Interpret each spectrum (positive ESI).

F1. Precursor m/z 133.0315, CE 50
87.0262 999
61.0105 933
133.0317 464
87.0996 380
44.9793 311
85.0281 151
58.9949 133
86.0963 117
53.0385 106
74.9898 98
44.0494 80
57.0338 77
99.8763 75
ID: Precursor loses CH2O2 to 87.0262, CH4S to 85.0281. Fragments with one fitting formula: 85.0281 C4H5O2+, 57.0338 C3H5O+, 53.0385 C4H5+. No formula scored well. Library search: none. Retention time: 18.1 min.

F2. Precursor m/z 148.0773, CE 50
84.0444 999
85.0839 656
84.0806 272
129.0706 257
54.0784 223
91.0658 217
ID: Fragments with one fitting formula: 84.0806 C5H10N+. No formula scored well. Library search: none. The spectrum may be mixed. Retention time: 18.1 min.

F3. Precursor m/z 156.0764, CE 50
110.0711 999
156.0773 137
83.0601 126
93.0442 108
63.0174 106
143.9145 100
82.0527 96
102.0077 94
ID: Precursor loses CH2O2 to 110.0711. Likely histidine, NC(Cc1c[nH]cn1)C(=O)O or a close isomer (C6H9N3O2, [M+H]+). Class: Carboxylic acids and derivatives. (p = 0.72). Retention time: 18.1 min.
Possible structures for C6H9N3O2 [M+H]+ (probability): histidine, NC(Cc1c[nH]cn1)C(=O)O: 0.45; other: 0.55

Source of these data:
Organism: Escherichia coli
Instrument: Thermo Orbitrap Exploris 240
Dose: 4x MIC
Material: culture supernatant
Strain: clinical isolate
Time: 0 h
Dataset: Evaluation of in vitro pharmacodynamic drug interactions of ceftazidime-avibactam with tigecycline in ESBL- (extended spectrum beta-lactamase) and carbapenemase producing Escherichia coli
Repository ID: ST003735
